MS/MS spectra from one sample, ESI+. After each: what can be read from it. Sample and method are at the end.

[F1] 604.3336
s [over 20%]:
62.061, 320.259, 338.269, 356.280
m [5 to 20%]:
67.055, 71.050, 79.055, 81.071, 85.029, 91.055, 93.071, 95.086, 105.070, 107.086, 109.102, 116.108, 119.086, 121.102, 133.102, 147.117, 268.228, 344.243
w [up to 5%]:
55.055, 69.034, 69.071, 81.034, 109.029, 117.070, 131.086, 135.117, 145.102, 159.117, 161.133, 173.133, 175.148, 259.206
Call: Tentative composition C29H50NO12+. Energy setting: 27.5.
Annotated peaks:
m/z 356.280 C20H38NO4+
m/z 344.243 C18H34NO5+
m/z 338.269 C20H36NO3+
m/z 320.259 C20H34NO2+
m/z 268.228 C16H30NO2+
m/z 259.206 C18H27O+
m/z 175.148 C13H19+
m/z 147.117 C11H15+
m/z 145.102 C11H13+
m/z 135.117 C10H15+
m/z 133.102 C10H13+
m/z 131.086 C10H11+
m/z 121.102 C9H13+
m/z 119.086 C9H11+
m/z 116.108 C6H14NO+
m/z 109.102 C8H13+
m/z 107.086 C8H11+
m/z 105.070 C8H9+
m/z 95.086 C7H11+
m/z 93.071 C7H9+
m/z 91.055 C7H7+
m/z 85.029 C4H5O2+
m/z 81.071 C6H9+
m/z 81.034 C5H5O+
m/z 79.055 C6H7+
m/z 71.050 C4H7O+
m/z 69.071 C5H9+
m/z 69.034 C4H5O+
m/z 67.055 C5H7+
m/z 62.061 C2H8NO+
m/z 55.055 C4H7+

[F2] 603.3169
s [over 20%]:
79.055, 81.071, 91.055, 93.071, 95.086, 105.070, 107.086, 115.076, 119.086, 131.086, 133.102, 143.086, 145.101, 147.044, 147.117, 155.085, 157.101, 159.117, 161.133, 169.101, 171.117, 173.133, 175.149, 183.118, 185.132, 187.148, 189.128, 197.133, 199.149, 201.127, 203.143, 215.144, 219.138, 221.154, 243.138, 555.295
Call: Tentative composition C33H47O10+. Energy setting: 27.5.
Annotated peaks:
m/z 555.295 C32H43O8+ (CH4O2 lost)
m/z 243.138 C16H19O2+
m/z 221.154 C14H21O2+
m/z 219.138 C14H19O2+
m/z 215.144 C15H19O+
m/z 203.143 C14H19O+
m/z 201.127 C14H17O+
m/z 199.149 C15H19+
m/z 197.133 C15H17+
m/z 189.128 C13H17O+
m/z 187.148 C14H19+
m/z 185.132 C14H17+
m/z 183.118 C14H15+
m/z 175.149 C13H19+
m/z 173.133 C13H17+
m/z 171.117 C13H15+
m/z 169.101 C13H13+
m/z 161.133 C12H17+
m/z 159.117 C12H15+
m/z 157.101 C12H13+
m/z 155.085 C12H11+
m/z 147.117 C11H15+
m/z 147.044 C9H7O2+
m/z 145.101 C11H13+
m/z 143.086 C11H11+
m/z 133.102 C10H13+
m/z 131.086 C10H11+
m/z 119.086 C9H11+
m/z 115.076 C6H11O2+
m/z 107.086 C8H11+
m/z 105.070 C8H9+
m/z 95.086 C7H11+
m/z 93.071 C7H9+
m/z 91.055 C7H7+
m/z 81.071 C6H9+
m/z 79.055 C6H7+

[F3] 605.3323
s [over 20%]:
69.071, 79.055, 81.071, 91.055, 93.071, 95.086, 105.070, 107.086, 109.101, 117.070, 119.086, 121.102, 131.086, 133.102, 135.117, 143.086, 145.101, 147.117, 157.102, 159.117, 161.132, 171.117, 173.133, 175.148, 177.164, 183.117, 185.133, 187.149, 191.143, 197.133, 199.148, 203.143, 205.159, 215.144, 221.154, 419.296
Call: C33H49O10+; most likely C33H48O10 as [M+H]+. No structure assigned. Energy setting: 27.5.
Annotated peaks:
m/z 419.296 C29H39O2+
m/z 221.154 C14H21O2+
m/z 215.144 C15H19O+
m/z 205.159 C14H21O+
m/z 203.143 C14H19O+
m/z 199.148 C15H19+
m/z 197.133 C15H17+
m/z 191.143 C13H19O+
m/z 187.149 C14H19+
m/z 185.133 C14H17+
m/z 183.117 C14H15+
m/z 177.164 C13H21+
m/z 175.148 C13H19+
m/z 173.133 C13H17+
m/z 171.117 C13H15+
m/z 161.132 C12H17+
m/z 159.117 C12H15+
m/z 157.102 C12H13+
m/z 147.117 C11H15+
m/z 145.101 C11H13+
m/z 143.086 C11H11+
m/z 135.117 C10H15+
m/z 133.102 C10H13+
m/z 131.086 C10H11+
m/z 121.102 C9H13+
m/z 119.086 C9H11+
m/z 117.070 C9H9+
m/z 109.101 C8H13+
m/z 107.086 C8H11+
m/z 105.070 C8H9+
m/z 95.086 C7H11+
m/z 93.071 C7H9+
m/z 91.055 C7H7+
m/z 81.071 C6H9+
m/z 79.055 C6H7+
m/z 69.071 C5H9+

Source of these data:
Source given for the study: Perilla frutescens
Acquired on: Q Exactive
Study: Reference metabolome of Perilla frutescens, several tissues, redundant spectra removed
